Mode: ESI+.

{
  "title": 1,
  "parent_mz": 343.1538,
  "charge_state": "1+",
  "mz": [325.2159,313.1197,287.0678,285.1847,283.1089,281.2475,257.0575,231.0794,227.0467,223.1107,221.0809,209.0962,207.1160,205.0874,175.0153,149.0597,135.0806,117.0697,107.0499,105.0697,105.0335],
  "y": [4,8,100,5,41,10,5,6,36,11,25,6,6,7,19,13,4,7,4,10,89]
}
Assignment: Tentative composition C20H23O5+. Eluted at 761 s.

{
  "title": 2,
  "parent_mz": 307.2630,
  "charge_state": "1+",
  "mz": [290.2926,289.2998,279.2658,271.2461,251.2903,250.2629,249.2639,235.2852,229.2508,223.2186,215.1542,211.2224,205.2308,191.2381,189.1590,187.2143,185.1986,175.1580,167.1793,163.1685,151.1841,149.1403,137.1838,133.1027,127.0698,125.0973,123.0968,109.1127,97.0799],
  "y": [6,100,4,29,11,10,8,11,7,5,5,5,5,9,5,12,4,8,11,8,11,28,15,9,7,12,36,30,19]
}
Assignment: The ion is C20H35O2+. A better scan would help confirm this. Some main peaks are unassigned, so the spectrum may be mixed. Eluted at 777 s.

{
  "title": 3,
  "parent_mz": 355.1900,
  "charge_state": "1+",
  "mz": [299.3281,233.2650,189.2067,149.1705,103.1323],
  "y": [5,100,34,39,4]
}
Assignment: The ion is C22H27O4+. A better scan would help confirm this. Some main peaks are unassigned, so the spectrum may be mixed. Eluted at 764 s.

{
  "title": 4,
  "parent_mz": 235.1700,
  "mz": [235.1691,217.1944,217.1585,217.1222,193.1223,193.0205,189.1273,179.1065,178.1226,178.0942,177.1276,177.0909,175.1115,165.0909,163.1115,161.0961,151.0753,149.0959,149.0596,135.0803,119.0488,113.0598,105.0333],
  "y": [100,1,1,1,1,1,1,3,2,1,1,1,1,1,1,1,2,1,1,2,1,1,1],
  "label": ["C15H23O2+ precursor","","C15H21O+ (loss of H2O)","","C12H17O2+ (loss of C3H6)","","C13H17O+ (loss of C2H6O)","C11H15O2+ (loss of C4H8)","","","C12H17O+ (loss of C3H6O)","C11H13O2+ (loss of C4H10)","C12H15O+ (loss of C3H8O)","C10H13O2+ (loss of C5H10)","C11H15O+ (loss of C4H8O)","C11H13O+ (loss of C4H10O)","C9H11O2+ (loss of C6H12)","C10H13O+ (loss of C5H10O)","C9H9O2+ (loss of C6H14)","C9H11O+","C8H7O+","C6H9O2+","C7H5O+"]
}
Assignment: C15H23O2+; most likely C15H22O2 as [M+H]+. No structure assigned. Estimated probability 0.76. Eluted at 780 s.

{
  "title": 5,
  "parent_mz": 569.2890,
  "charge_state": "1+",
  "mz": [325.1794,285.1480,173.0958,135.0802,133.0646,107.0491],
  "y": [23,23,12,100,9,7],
  "label": ["C21H25O3+","C18H21O3+","C12H13O+","C9H11O+","C9H9O+","C7H7O+"]
}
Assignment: Tentatively CC(C)(c1ccc(O)cc1)c1ccc(OCC(O)COc2ccc(C(C)(C)c3ccc(OCC4CO4)cc3)cc2)cc1 or a related isomer (C36H40O6, [M+H]+). Estimated probability 0.51. Eluted at 798 s.
Possible structures for C36H40O6 [M+H]+ (probability): 0.30 CC1(C)c2ccc(cc2)OCC(O)COc2ccc(cc2)C(C)(C)c2ccc(cc2)OCC(O)COc2ccc1cc2; 0.25 CC(C)(c1ccc(O)cc1)c1ccc(OCC(O)COc2ccc(C(C)(C)c3ccc(OCC4CO4)cc3)cc2)cc1; 0.45 not listed

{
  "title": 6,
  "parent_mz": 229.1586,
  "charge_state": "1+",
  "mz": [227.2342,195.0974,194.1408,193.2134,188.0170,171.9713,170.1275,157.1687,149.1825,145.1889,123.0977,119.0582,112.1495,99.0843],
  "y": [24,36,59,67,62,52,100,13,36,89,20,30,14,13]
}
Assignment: The ion is C16H21O+. A better scan would help confirm this. Some main peaks are unassigned, so the spectrum may be mixed. Eluted at 784 s.

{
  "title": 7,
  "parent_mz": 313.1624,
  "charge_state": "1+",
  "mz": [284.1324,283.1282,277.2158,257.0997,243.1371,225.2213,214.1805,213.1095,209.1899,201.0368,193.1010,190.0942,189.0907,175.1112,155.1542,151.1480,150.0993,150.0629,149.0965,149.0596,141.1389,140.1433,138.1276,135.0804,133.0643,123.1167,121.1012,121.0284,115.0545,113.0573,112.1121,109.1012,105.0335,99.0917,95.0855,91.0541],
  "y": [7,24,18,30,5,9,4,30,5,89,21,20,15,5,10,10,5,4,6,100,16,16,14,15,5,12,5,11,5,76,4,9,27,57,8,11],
  "label": ["","","","C10H18NaO6+ (loss of C4H8)","","","","C9H18NaO4+","","C6H10NaO6+","","","C12H13O2+","C12H15O+","","C11H19+","","","C10H13O+","C9H9O2+","","","","C9H11O+","C9H9O+","C9H15+","C9H13+","C7H5O2+","C9H7+","C4H10NaO2+","","C8H13+","C7H5O+","","C7H11+","C7H7+"]
}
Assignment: Tentative composition C14H26NaO6+. A better scan would help confirm this. Estimated probability 0.80. Eluted at 757 s.
Possible structures for C14H26O6 [M+Na]+ (probability): 0.10 CC(C)(C)OC(=O)OCCCCOC(=O)OC(C)(C)C (in silico); 0.90 not listed

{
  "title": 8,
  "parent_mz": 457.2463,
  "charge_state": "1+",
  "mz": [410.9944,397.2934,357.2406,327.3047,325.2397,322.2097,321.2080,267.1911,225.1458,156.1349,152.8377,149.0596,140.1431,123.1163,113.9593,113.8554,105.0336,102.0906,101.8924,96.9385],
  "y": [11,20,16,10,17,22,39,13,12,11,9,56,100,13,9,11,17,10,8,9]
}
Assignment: Low-mass fragments fit 140.1431 C9H18N+, 123.1163 C9H15+. No confident formula. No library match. Eluted at 755 s.

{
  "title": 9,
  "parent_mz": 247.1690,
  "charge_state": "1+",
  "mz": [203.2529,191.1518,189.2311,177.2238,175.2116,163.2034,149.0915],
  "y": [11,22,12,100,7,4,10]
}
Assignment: The ion is C16H23O2+. A better scan would help confirm this. Some main peaks are unassigned, so the spectrum may be mixed. Eluted at 767 s.

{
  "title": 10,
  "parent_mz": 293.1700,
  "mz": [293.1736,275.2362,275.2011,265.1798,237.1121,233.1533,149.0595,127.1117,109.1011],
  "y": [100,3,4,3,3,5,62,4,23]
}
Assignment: Low-mass fragments fit 109.1011 C8H13+. Tentative formulas, best first: C12H25N2O6+ (73% of fragment height). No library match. Eluted at 773 s.

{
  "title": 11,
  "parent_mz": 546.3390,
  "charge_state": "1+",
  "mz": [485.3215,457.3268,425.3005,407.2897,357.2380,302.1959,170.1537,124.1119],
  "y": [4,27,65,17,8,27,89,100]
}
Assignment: Low-mass fragments fit 124.1119 C8H14N+. Tentative formulas, best first: C29H49NNaO7+ (100% of fragment height). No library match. Eluted at 772 s.

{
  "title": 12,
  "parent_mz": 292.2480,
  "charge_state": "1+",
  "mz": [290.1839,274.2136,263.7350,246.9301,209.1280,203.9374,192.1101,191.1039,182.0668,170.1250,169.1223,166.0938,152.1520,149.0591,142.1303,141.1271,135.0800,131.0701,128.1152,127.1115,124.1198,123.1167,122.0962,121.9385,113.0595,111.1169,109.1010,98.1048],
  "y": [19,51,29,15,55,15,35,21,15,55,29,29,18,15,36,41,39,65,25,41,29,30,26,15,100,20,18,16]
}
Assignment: No confident formula. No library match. Eluted at 779 s.

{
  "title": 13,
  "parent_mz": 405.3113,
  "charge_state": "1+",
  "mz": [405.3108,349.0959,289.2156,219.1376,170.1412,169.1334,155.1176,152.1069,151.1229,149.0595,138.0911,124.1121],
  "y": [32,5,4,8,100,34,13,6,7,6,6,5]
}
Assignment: Low-mass fragments fit 151.1229 C9H15N2+. Tentative formulas, best first: C24H41N2O3+ (87% of fragment height). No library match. Eluted at 763 s.

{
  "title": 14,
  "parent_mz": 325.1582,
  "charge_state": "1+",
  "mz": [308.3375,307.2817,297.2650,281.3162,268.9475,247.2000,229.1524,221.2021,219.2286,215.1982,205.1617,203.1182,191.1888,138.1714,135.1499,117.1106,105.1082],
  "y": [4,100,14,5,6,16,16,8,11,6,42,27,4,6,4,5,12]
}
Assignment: The ion is C24H21O+. A better scan would help confirm this. Some main peaks are unassigned, so the spectrum may be mixed. Eluted at 802 s.

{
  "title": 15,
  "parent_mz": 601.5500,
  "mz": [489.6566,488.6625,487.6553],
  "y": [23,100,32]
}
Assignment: Reads as inorganic or metal-containing ion. A better scan would help confirm this. Estimated probability 0.78. Eluted at 792 s.

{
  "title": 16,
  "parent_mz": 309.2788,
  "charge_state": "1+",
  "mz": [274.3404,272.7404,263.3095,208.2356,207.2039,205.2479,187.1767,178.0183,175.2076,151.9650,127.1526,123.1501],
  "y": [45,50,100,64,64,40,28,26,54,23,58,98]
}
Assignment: Tentative composition C20H37O2+. A better scan would help confirm this. Some main peaks are unassigned, so the spectrum may be mixed. Eluted at 788 s.

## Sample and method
Species: Homo sapiens
Instrument: LTQ Orbitrap Velos
Material: primary human airway epithelial cells
Treatment: icMERS-CoV infection
Time: 48 h
Method: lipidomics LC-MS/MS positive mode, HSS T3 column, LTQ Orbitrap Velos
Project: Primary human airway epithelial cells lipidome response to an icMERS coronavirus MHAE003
